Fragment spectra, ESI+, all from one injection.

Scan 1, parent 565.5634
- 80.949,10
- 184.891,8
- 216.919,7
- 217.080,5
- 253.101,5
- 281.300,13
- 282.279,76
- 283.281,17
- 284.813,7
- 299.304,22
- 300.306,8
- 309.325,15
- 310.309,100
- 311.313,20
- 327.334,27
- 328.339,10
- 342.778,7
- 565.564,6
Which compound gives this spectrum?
Ion formula probably C36H73N2O2+. This spectrum alone may not be enough to confirm it. RT 9.7 min.
Candidates for C36H72N2O2 [M+H]+, with the chance of each: N-[2-(hexadecanoylamino)ethyl]octadecanamide, CCCCCCCCCCCCCCCCCC(=O)NCCNC(=O)CCCCCCCCCCCCCCC (11%); CCCCCCCCCCCCCCCC(=O)NCCN(CC)C(=O)CCCCCCCCCCCCCCC (in silico) (5%); something else (84%)
Annotated peaks: 565.564: C36H73N2O2+ precursor; 327.334: C20H43N2O+; 310.309: C20H40NO+; 309.325: C20H41N2+; 299.304: C18H39N2O+; 282.279: C18H36NO+

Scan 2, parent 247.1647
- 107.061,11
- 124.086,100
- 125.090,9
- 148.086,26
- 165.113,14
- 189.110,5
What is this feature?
Ion formula probably C12H19N6+. RT 9.9 min.
Annotated peaks: 165.113: C8H13N4+; 148.086: C8H10N3+; 124.086: C6H10N3+; 107.061: C6H7N2+

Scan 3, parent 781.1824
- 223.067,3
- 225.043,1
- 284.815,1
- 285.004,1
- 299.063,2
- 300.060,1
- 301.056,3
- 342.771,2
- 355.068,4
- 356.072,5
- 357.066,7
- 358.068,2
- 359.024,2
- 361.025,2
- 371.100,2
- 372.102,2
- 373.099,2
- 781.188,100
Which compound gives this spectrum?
Reads as siloxane background ion. RT 10.0 min.

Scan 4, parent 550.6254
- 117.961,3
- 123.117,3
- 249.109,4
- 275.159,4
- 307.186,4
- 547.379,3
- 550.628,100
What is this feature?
Ion formula probably C38H80N+. RT 10.2 min.

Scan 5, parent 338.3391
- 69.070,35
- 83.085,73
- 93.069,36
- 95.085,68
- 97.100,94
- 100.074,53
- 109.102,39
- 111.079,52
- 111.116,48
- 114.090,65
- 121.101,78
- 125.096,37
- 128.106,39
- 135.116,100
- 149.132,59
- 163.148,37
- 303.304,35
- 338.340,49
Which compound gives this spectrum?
Ion C22H44NO+, likely [M+H]+ of C22H43NO; structure open. Likely class: Fatty Acyls. RT 10.3 min.
Annotated peaks: 338.340: C22H44NO+ precursor; 303.304: C22H39+; 163.148: C12H19+; 149.132: C11H17+; 135.116: C10H15+; 128.106: C7H14NO+; 121.101: C9H13+; 114.090: C6H12NO+; 111.116: C8H15+; 111.079: C7H11O+; 100.074: C5H10NO+; 97.100: C7H13+; 95.085: C7H11+; 93.069: C7H9+; 83.085: C6H11+; 69.070: C5H9+

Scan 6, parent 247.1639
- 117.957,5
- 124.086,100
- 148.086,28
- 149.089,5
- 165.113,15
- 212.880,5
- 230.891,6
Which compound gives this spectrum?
Ion formula probably C12H19N6+. RT 10.4 min.
Annotated peaks: 165.113: C8H13N4+; 148.086: C8H10N3+; 124.086: C6H10N3+

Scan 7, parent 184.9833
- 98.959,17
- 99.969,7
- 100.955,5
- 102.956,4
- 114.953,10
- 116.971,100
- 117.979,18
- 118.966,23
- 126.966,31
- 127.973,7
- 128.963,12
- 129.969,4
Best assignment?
Reads as inorganic or metal-containing ion. RT 10.6 min.

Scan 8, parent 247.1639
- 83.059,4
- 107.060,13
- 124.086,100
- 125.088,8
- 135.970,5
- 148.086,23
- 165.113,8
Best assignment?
Ion formula probably C12H19N6+. RT 10.8 min.
Annotated peaks: 165.113: C8H13N4+; 148.086: C8H10N3+; 124.086: C6H10N3+; 107.060: C6H7N2+; 83.059: C4H7N2+

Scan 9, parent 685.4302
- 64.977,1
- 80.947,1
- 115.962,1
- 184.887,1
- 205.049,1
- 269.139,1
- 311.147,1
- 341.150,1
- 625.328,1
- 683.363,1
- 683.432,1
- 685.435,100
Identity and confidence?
The ion is C42H63NaO4P+. This ion alone may not settle the call. RT 11.2 min.

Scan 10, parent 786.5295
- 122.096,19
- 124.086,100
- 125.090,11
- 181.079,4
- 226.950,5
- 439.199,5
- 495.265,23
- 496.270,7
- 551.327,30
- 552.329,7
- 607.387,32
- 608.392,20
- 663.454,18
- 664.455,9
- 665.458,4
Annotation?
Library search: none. Formula: undetermined. Small ions: 124.086 C6H10N3+, 122.096 C8H12N+. RT 11.3 min.

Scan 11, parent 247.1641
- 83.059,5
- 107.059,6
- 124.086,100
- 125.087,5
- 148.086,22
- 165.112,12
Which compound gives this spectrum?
Ion formula probably C12H19N6+. RT 11.4 min.
Annotated peaks: 165.112: C8H13N4+; 148.086: C8H10N3+; 124.086: C6H10N3+; 107.059: C6H7N2+; 83.059: C4H7N2+

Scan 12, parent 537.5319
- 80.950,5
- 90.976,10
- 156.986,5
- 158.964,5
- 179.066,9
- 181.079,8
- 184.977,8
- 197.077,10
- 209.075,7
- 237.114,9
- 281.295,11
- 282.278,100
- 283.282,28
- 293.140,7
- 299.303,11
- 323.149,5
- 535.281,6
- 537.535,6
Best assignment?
[M+H]+ of C34H68N2O2; a weak lead is N-[2-(hexadecanoylamino)ethyl]hexadecanamide, CCCCCCCCCCCCCCCC(=O)NCCNC(=O)CCCCCCCCCCCCCCC or something close to it. Likely class: Fatty Acyls. RT 11.5 min.
Candidates for C34H68N2O2 [M+H]+, with the chance of each: N-[2-(hexadecanoylamino)ethyl]hexadecanamide, CCCCCCCCCCCCCCCC(=O)NCCNC(=O)CCCCCCCCCCCCCCC (65%); something else (35%)
Annotated peaks: 537.535: C34H69N2O2+ precursor; 299.303: C18H39N2O+; 282.278: C18H36NO+; 281.295: C18H37N2+

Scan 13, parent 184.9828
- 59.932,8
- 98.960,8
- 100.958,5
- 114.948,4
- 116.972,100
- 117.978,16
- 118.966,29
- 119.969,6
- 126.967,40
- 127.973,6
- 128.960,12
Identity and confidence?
Reads as inorganic or metal-containing ion. RT 11.6 min.

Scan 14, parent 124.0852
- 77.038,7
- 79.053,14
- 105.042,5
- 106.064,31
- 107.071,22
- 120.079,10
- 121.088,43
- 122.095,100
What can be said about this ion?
Ion formula probably C6H10N3+. This scan alone may not settle the call. Some main peaks are unassigned, so the spectrum may be mixed. RT 12.1 min.

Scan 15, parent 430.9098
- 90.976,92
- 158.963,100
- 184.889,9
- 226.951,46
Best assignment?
Reads as inorganic or metal-containing ion. RT 12.1 min.

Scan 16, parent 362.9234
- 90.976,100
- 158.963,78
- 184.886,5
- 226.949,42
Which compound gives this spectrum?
Reads as inorganic or metal-containing ion. RT 12.1 min.

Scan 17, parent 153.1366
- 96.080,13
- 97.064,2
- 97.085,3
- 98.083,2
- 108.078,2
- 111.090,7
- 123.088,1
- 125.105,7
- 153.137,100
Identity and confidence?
Ion formula probably C9H17N2+. This scan alone may not settle the call. RT 12.1 min.
Annotated peaks: 153.137: C9H17N2+ precursor; 111.090: C6H11N2+; 96.080: C6H10N+

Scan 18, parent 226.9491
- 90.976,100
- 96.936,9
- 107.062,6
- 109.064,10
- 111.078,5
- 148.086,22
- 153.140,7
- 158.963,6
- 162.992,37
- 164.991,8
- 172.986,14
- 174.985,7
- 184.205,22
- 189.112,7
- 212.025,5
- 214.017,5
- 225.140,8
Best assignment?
Reads as salt cluster ion (C3HO4F3Na3+). RT 12.1 min.

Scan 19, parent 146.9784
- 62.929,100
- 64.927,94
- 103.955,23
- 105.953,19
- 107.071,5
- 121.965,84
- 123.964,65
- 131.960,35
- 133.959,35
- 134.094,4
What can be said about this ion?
Reads as inorganic or metal-containing ion. RT 12.1 min.

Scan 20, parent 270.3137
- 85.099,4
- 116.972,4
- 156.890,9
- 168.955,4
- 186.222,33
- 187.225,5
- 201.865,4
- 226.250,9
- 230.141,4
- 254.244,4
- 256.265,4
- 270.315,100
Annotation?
The ion is C18H40N+. This scan alone may not settle the call. RT 12.2 min.

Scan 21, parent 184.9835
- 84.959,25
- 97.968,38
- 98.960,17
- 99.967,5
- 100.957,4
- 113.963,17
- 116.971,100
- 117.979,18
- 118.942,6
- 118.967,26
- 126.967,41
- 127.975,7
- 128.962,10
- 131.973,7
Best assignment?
Reads as inorganic or metal-containing ion. RT 12.2 min.

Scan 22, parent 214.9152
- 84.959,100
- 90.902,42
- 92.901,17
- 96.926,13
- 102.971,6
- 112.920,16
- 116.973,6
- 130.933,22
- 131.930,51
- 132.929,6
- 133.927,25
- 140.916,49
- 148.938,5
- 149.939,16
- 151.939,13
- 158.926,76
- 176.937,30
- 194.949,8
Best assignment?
Reads as inorganic or metal-containing ion. RT 12.3 min.

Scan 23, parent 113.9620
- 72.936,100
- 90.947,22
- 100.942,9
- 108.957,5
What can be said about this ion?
Reads as inorganic or metal-containing ion. RT 12.3 min.

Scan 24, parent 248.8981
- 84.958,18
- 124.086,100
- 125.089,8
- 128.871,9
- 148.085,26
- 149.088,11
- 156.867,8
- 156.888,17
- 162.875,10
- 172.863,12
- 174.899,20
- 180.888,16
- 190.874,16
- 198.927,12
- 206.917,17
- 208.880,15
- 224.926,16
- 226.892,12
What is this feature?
Reads as inorganic or metal-containing ion. RT 12.3 min.

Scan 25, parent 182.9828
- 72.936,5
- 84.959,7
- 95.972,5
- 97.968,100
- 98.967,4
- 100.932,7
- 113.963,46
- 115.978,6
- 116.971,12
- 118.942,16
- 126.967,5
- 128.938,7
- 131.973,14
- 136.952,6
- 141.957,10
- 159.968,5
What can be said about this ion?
Reads as inorganic or metal-containing ion. RT 12.3 min.

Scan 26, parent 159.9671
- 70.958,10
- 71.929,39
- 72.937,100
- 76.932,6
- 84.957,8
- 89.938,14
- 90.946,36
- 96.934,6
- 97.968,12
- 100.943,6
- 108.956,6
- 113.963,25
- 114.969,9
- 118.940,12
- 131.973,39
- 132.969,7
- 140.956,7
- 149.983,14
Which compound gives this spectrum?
Reads as inorganic or metal-containing ion. RT 12.3 min.

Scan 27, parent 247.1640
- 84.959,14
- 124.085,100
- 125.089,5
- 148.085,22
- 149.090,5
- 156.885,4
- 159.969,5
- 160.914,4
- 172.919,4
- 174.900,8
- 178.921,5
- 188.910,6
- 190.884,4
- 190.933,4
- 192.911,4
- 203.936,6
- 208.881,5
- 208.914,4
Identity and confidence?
The ion is C12H19N6+. This scan alone may not settle the call. RT 12.4 min.
Annotated peaks: 124.085: C6H10N3+

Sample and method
Species: Mus musculus
Acquired on: maXis
Sample: material: cecal contents; treatment: activating DREADD virus with C21; time: day 10 final; genotype: TH-Cre
